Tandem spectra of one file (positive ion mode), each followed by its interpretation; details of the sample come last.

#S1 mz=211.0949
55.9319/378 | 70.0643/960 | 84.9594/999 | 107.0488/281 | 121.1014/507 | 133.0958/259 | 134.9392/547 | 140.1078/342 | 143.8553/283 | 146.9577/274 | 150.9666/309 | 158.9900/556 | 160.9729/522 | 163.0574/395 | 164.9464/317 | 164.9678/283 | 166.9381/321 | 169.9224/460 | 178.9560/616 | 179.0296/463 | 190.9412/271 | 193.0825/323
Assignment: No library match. Formula: undetermined. Eluted at 8.2 min.

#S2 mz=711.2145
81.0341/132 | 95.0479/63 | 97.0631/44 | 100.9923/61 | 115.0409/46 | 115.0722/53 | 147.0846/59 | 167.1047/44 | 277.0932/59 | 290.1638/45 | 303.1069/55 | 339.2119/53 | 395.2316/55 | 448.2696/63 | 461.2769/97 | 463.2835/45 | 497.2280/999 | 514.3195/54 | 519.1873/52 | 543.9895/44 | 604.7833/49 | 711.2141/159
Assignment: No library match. Formula: undetermined. Eluted at 8.5 min.

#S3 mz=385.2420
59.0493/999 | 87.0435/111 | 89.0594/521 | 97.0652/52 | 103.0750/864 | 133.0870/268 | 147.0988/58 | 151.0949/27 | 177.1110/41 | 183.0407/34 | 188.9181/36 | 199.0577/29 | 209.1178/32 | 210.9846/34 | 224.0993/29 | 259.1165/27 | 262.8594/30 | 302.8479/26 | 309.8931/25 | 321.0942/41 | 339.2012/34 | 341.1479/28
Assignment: Tentatively COCCOCCOCCOCCOCCOCCOCCOCCO (C17H36O9, [M+H]+). Likely class: Organooxygen compounds. Eluted at 8.6 min.
Peaks: 177.1110: C8H17O4+; 133.0870: C6H13O3+; 103.0750: C5H11O2+; 97.0652: C6H9O+; 89.0594: C4H9O2+; 87.0435: C4H7O2+; 59.0493: C3H7O+
Ranked candidates for C17H36O9 [M+H]+: COCCOCCOCCOCCOCCOCCOCCOCCO: 0.69; something else: 0.31

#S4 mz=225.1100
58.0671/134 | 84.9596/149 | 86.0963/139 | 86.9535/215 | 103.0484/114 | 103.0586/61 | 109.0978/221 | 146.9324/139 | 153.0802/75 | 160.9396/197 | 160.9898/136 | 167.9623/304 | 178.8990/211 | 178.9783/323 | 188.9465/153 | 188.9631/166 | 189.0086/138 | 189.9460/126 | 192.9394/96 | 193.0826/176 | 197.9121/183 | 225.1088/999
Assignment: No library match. Formula: undetermined. Mass differences fit CH4O to 193.0826. Eluted at 8.7 min.

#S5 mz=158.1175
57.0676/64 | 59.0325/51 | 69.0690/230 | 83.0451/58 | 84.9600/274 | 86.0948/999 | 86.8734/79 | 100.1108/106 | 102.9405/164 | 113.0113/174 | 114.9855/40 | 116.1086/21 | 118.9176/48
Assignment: C8H16NO2+; most likely C8H15NO2 as [M+H]+. No structure assigned. Much of the strong signal is not assigned to this ion. Eluted at 9.0 min.

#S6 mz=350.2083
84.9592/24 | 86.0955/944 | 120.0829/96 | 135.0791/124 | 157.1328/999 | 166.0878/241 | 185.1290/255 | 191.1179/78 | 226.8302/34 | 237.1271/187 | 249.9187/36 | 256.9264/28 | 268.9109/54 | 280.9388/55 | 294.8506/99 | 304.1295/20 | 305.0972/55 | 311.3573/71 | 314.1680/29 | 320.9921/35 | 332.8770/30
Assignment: [M+H]+ of C18H27N3O4; probably Ile-Ala-Phe, CCC(C)C(N)C(=O)NC(C)C(=O)NC(Cc1ccccc1)C(=O)O or a near isomer. Likely class: Polypeptides. Eluted at 9.1 min.
Peaks: 237.1271: C17H17O+; 191.1179: C11H15N2O+; 185.1290: C9H17N2O2+; 157.1328: C8H17N2O+; 135.0791: C7H9N3+•; 86.0955: C5H12N+
Ranked candidates for C18H27N3O4 [M+H]+: Ile-Ala-Phe, CCC(C)C(N)C(=O)NC(C)C(=O)NC(Cc1ccccc1)C(=O)O: 0.71; Leu-Ala-Phe, CC(C)CC(N)C(=O)NC(C)C(=O)NC(Cc1ccccc1)C(=O)O: 0.06; something else: 0.23

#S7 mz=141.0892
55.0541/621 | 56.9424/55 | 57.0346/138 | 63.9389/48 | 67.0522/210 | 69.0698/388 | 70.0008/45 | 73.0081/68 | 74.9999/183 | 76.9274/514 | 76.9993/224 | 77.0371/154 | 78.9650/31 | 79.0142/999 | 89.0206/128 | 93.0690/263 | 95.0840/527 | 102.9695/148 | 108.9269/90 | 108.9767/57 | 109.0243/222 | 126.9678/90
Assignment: Best ion formula, uncertain: C6H14NaO2+. Eluted at 9.2 min.
Peaks: 69.0698: C5H9+ (CH5NaO2 lost); 57.0346: C3H5O+ (C3H9NaO lost); 55.0541: C4H7+ (C2H7NaO2 lost)
Ranked candidates for C6H14O2 [M+Na]+: 1,6-hexanediol, OCCCCCCO: 0.25; Pinacol, CC(C)(O)C(C)(C)O: 0.04; something else: 0.71

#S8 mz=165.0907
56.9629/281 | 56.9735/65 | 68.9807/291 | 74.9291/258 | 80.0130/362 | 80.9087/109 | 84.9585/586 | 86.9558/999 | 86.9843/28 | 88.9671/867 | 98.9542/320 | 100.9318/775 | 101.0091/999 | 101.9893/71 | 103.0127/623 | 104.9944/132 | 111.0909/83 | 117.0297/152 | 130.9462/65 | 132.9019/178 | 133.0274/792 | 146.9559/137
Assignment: Best ion formula, uncertain: C10H13O2+. A better scan would help confirm this. Much of the strong signal is not assigned to this ion. Eluted at 9.2 min.

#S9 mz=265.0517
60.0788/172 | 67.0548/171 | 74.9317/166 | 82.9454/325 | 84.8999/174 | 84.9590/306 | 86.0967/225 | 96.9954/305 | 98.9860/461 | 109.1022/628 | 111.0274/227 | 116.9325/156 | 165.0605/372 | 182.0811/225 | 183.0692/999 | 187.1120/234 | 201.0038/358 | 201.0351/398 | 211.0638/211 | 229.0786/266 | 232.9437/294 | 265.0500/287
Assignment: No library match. Formula: undetermined. Mass differences fit CH2O2 + H2O to 201.0351. Eluted at 9.3 min.

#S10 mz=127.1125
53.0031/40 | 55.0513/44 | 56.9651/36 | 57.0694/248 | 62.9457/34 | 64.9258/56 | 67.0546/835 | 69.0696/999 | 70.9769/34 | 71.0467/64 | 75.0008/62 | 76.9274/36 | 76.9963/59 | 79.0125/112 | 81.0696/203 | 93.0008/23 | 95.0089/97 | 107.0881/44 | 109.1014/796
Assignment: C8H15O+; most likely C8H14O as [M+H]+. No structure assigned. Likely class: Organooxygen compounds. Eluted at 9.4 min.
Peaks: 109.1014: C8H13+ (H2O lost); 81.0696: C6H9+ (C2H6O lost); 69.0696: C5H9+ (C3H6O lost); 67.0546: C5H7+ (C3H8O lost); 57.0694: C4H9+ (C4H6O lost)
Ranked candidates for C8H14O [M+H]+: sulcatone, CC(=O)CCC=C(C)C: 0.22; 5-Octen-2-one, CCC=CCCC(C)=O: 0.07; 3,3-dimethylcyclohexan-1-one, CC1(C)CCCC(=O)C1: 0.04; 5-Methyl-5-hepten-2-one, CC=C(C)CCC(C)=O: 0.03; something else: 0.64

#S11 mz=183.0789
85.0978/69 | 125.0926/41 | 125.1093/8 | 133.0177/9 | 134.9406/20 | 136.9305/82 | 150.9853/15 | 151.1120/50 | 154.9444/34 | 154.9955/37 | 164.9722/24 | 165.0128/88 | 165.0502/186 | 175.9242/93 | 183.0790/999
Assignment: The ion is C8H16KO2+. This ion alone may not settle the call. Eluted at 9.5 min.

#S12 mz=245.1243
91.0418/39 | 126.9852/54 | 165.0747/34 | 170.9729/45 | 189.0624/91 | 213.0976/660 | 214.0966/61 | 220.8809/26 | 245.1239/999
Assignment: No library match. Ranked ion formulas (unconfirmed): C9H17N4O4+ (54% of fragment height). Mass differences fit CH4O to 213.0976, C4H8 to 189.0624. Eluted at 9.5 min.

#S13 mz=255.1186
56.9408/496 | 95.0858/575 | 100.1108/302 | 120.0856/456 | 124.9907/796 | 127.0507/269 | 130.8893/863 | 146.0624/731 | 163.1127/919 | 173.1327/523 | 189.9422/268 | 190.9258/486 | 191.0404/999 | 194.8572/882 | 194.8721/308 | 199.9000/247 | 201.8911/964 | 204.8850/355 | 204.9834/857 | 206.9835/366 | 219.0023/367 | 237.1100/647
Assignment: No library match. Formula: undetermined. Eluted at 9.5 min.

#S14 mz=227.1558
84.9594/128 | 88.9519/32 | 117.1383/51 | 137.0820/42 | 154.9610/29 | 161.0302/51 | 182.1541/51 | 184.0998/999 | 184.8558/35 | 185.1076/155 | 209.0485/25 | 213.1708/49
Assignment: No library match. Ranked ion formulas (unconfirmed): C15H19N2+ (41% of fragment height). Top candidate: [M+H]+ of C15H18N2. Mass differences fit C3H6 to 185.1076. Eluted at 9.8 min.

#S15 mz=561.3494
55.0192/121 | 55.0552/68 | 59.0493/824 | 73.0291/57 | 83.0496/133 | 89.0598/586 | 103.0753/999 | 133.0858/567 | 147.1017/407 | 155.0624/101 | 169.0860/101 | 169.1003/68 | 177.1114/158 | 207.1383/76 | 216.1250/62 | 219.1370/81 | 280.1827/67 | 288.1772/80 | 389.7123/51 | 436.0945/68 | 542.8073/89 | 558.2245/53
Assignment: C25H53O13+; most likely C25H52O13 as [M+H]+. No structure assigned. Likely class: Organooxygen compounds. Eluted at 9.9 min.
Peaks: 219.1370: C14H19O2+; 207.1383: C13H19O2+; 177.1114: C8H17O4+; 169.1003: C13H13+; 169.0860: C9H13O3+; 147.1017: C7H15O3+; 133.0858: C6H13O3+; 103.0753: C5H11O2+; 89.0598: C4H9O2+; 83.0496: C5H7O+; 73.0291: C3H5O2+; 59.0493: C3H7O+; 55.0552: C4H7+
Ranked candidates for C25H52O13 [M+H]+: COCCOCCOCCOCCOCCOCCOCCOCCOCCOCCOCCOCCO: 0.43; CC(O)COCCOCCOCCOCCOCCOCCOCCOCCOCCOCCOCCO: 0.03; something else: 0.54

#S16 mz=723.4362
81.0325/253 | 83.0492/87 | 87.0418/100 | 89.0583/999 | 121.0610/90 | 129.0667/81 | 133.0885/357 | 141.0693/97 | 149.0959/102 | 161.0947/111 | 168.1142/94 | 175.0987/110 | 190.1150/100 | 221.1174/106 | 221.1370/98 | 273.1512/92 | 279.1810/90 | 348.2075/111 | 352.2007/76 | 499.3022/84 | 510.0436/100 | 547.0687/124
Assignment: Best ion formula, uncertain: C32H67O17+. Eluted at 10.1 min.

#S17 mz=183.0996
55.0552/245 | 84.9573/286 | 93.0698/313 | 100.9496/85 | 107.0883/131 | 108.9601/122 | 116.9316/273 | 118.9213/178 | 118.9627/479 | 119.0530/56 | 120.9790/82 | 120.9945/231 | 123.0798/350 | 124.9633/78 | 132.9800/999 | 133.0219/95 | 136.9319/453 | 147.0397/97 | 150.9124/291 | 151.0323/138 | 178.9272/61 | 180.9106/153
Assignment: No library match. Formula: undetermined. Eluted at 10.2 min.

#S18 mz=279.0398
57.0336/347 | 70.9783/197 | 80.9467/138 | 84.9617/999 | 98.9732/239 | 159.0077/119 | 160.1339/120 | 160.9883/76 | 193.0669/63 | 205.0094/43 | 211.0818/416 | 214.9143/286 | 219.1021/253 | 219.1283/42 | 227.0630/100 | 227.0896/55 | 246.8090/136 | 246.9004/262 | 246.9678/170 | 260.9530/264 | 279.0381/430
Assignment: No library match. Formula: undetermined. Eluted at 10.5 min.

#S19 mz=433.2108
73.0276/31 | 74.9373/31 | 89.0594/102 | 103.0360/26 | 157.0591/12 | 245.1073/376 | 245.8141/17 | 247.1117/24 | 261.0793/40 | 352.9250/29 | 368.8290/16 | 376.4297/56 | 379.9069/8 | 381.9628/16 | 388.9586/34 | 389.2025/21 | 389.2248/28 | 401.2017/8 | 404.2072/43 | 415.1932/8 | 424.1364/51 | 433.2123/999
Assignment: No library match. Formula: undetermined. Eluted at 10.6 min.

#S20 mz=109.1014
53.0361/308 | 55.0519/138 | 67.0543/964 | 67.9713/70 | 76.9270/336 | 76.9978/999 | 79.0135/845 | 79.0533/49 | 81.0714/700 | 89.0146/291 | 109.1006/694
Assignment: Best ion formula, uncertain: C8H13+. May be an in-source fragment. Much of the strong signal is not assigned to this ion. Eluted at 10.7 min.

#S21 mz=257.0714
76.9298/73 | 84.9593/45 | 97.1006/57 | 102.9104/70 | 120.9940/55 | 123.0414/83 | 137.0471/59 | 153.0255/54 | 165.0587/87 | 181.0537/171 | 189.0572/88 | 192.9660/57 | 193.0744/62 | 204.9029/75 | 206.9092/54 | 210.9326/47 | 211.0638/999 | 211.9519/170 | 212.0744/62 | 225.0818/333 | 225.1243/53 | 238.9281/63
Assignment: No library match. Ranked ion formulas (unconfirmed): C9H13N4O3S+ (55% of fragment height). Eluted at 10.7 min.

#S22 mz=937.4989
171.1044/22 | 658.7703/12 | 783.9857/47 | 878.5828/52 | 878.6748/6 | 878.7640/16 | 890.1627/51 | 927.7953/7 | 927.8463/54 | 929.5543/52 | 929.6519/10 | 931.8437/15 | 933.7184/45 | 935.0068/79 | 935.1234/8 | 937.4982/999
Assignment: Best ion formula, uncertain: C40H82KO21+. This ion alone may not settle the call. Eluted at 10.8 min.

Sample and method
Sample origin: Mus musculus
MS platform: 6545 Q-TOF LC/MS
This injection: material: bronchoalveolar lavage fluid; health: healthy; extract: chloroform-methanol-water (1:3:1); treatment: untreated; latitude and longitude as deposited: 40.00 N, 83.02 W
Project: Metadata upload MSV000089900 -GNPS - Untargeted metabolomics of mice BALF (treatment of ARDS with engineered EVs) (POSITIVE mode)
Keywords: BALF, Mouse, ARDS, Extracellular vesicles
MassIVE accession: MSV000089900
